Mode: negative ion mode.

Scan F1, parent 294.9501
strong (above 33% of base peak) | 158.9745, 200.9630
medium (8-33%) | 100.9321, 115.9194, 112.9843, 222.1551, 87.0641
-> Reads as inorganic or metal-containing ion. (p = 0.80). Eluted at 8.1 min. Collision energy 21.5.

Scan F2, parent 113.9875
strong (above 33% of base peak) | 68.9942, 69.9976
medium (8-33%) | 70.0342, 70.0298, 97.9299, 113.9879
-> Neutral losses: CO2 to 69.9976. No formula scored well. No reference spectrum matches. The spectrum may be mixed. Eluted at 5.9 min. Collision energy 21.5.

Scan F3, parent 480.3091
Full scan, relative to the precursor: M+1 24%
strong (above 33% of base peak) | 480.3092 [C23H47NO7P- (precursor)], 283.2643 [C18H35O2-]
weak (below 8%) | 210.0798, 58.0570
-> A weak lead: LPE 18:0, C23H48NO7P, [M-H]-. (p = 0.58). Eluted at 4.4 min. Collision energy 21.5.

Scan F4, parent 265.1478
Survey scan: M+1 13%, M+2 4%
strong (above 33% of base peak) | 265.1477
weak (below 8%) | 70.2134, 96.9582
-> The ion is C12H25O4S-. This scan alone may not settle the call. Eluted at 1.5 min. Collision energy 21.5.

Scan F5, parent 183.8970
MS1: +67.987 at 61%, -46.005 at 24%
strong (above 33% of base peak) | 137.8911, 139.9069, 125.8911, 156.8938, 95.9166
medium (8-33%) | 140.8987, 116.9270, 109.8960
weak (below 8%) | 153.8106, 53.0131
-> Reads as inorganic or metal-containing ion. (p = 0.80). Eluted at 8.3 min. Collision energy 21.5.

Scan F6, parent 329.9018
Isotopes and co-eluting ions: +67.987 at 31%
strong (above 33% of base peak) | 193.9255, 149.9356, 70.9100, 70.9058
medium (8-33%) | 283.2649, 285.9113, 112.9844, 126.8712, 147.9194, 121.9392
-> Reads as inorganic or metal-containing ion. (p = 0.65). Eluted at 8.2 min. Collision energy 21.5.

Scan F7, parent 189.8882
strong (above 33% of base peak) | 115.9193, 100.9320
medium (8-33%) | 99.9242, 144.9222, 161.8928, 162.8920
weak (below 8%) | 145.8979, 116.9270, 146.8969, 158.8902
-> Reads as inorganic or metal-containing ion. (p = 0.80) The spectrum may be mixed. Eluted at 8.2 min. Collision energy 21.5.

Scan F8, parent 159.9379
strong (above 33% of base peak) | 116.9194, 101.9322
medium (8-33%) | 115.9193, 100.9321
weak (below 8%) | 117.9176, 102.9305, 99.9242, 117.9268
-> Reads as inorganic or metal-containing ion. (p = 0.80) The spectrum may be mixed. Eluted at 8.3 min. Collision energy 21.5.

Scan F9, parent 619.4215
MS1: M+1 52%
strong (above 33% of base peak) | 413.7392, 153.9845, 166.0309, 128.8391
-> Tentative composition C36H59O8-. This scan alone may not settle the call. Some main peaks are unassigned, so the spectrum may be mixed. Eluted at 8.2 min. Collision energy 21.5.

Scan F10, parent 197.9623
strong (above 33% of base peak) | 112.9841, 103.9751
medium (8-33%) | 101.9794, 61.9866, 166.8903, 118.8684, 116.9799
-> Reads as inorganic or metal-containing ion. (p = 0.80). Eluted at 8.2 min. Collision energy 21.5.

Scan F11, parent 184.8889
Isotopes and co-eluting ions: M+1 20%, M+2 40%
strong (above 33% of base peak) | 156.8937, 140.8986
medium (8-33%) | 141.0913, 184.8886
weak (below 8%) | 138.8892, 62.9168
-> Neutral losses: CO to 156.8937, CO2 to 140.8986. No formula scored well. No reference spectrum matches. Eluted at 8.1 min. Collision energy 21.5.

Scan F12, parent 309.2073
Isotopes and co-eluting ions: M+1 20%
strong (above 33% of base peak) | 309.2065 [C18H29O4- (precursor)], 291.1964 [C18H27O3- (H2O lost)], 155.1068 [C9H15O2-]
medium (8-33%) | 171.1019 [C9H15O3-], 278.8311, 258.2864
-> A weak lead: FA 18:3;O2, C18H30O4, [M-H]-. (p = 0.53). Eluted at 6.7 min. Collision energy 21.5.

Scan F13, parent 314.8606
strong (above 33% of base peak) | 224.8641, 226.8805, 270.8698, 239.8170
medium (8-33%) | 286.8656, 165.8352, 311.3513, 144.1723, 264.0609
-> Reads as inorganic or metal-containing ion. (p = 0.65). Eluted at 8.2 min. Collision energy 21.5.

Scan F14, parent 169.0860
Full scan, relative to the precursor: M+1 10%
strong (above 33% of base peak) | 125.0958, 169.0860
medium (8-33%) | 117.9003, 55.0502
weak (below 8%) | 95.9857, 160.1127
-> Neutral losses: CO2 to 125.0958. No formula scored well. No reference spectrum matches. Eluted at 7.6 min. Collision energy 21.5.

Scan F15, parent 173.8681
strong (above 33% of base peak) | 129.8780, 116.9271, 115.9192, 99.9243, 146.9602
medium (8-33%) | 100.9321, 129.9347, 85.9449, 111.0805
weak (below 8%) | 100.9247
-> Reads as inorganic or metal-containing ion. (p = 0.80) The spectrum may be mixed. Eluted at 8.2 min. Collision energy 21.5.

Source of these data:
Organism: Solanum lycopersicum
MS platform: Thermo Q Exactive Plus Orbitrap
Study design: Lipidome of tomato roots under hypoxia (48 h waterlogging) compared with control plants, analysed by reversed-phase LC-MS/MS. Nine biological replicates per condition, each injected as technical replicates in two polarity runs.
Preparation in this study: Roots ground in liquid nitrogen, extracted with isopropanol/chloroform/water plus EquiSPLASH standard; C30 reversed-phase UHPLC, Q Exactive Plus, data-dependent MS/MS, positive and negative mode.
Sample metadata: extract: isopropanol/chloroform/methanol lipid extraction; strain: Moneymaker; method: C30 reversed phase, negative mode; treatment: control (no waterlogging); material: roots
Title: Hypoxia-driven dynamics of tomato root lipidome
